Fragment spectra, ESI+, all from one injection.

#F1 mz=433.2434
83.0493	16	C5H7O+
97.0650	5	C6H9O+
101.0598	28	C5H9O2+
111.0441	91	C6H7O2+
115.0753	27	C6H11O2+
129.0547	58
143.0704	63	C7H11O3+
147.0655	24
155.0704	14	C8H11O3+
161.0810	87	C7H13O4+
173.0811	3
183.1017	23	C10H15O3+
201.1122	43	C10H17O4+
215.1281	100	C11H19O4+
Annotation?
Ion C21H37O9+, likely [M+H]+ of C21H36O9; structure open. Estimated probability 0.75. RT = 0.4 min

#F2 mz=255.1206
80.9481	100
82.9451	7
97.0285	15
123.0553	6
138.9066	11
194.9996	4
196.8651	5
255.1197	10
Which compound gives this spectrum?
Best ion formula, uncertain: C11H20NaO5+. Another ion of the same compound would help confirm this. Much of the strong signal is not assigned to this ion. RT = 0.6 min

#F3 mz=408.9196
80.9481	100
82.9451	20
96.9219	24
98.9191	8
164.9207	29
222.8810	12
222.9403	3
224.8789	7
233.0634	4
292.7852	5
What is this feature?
Reads as inorganic or metal-containing ion. Estimated probability 0.80. RT = 0.6 min

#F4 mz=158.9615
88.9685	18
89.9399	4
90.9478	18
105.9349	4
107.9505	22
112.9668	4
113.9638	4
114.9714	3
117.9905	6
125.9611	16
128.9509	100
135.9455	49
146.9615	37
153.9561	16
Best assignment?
Reads as inorganic or metal-containing ion. Estimated probability 0.80. RT = 0.5 min

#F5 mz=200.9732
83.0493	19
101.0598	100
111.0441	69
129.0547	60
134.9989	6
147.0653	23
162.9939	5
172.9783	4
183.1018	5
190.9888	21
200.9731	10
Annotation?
Formula: undetermined. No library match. RT = 0.6 min

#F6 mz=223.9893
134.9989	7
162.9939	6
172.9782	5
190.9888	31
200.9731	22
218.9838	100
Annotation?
Reads as metal adduct ion. Estimated probability 0.58. RT = 0.6 min

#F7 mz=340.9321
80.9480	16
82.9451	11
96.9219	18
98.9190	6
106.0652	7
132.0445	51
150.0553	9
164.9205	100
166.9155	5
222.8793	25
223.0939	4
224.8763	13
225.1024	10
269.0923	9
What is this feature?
Reads as inorganic or metal-containing ion. Estimated probability 0.80. RT = 0.6 min

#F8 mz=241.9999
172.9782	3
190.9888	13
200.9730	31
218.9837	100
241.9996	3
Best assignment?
Reads as inorganic or metal-containing ion. Estimated probability 0.80. RT = 0.6 min

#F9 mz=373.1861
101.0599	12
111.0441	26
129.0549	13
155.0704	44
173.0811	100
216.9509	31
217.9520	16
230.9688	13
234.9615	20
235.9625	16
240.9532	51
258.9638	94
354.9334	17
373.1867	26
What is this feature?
The ion is C18H29O8+. A better scan would help confirm this. RT = 0.5 min

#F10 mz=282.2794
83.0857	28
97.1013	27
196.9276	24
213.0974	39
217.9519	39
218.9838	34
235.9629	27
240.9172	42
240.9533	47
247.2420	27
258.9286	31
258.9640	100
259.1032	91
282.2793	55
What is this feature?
The ion is C18H36NO+. A better scan would help confirm this. Much of the strong signal is not assigned to this ion. RT = 0.5 min

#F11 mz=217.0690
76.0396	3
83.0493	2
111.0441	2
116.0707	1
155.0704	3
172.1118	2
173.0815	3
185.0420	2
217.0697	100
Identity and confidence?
Best ion formula, uncertain: C7H14NaO6+. A better scan would help confirm this. RT = 0.6 min

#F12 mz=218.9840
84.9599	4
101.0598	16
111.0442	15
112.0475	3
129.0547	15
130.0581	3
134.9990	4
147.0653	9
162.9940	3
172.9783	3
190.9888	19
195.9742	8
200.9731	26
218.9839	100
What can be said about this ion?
Reads as inorganic or metal-containing ion. A better scan would help confirm this. Estimated probability 0.78. RT = 0.6 min

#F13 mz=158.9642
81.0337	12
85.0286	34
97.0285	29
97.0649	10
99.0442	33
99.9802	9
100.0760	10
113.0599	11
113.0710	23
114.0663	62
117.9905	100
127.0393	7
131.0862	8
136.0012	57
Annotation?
Reads as inorganic or metal-containing ion. A better scan would help confirm this. Estimated probability 0.78. RT = 0.6 min

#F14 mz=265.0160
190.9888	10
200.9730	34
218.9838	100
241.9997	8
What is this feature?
Reads as metal adduct ion. Estimated probability 0.66. RT = 0.6 min

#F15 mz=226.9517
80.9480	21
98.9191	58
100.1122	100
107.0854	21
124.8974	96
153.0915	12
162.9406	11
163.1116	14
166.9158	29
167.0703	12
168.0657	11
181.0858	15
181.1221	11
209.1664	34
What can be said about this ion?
Reads as salt cluster ion (C3H3O6Na4+). A better scan would help confirm this. Estimated probability 0.95. RT = 0.6 min

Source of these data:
Source given for the study: environmental samples
MS platform: Q Exactive
Study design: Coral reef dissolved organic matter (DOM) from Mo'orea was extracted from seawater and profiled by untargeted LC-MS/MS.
Method: Q Exactive LC-MS/MS, PPL extract
Setting: coral reef, Mo'orea
Material: seawater DOM (PPL extract)
Project: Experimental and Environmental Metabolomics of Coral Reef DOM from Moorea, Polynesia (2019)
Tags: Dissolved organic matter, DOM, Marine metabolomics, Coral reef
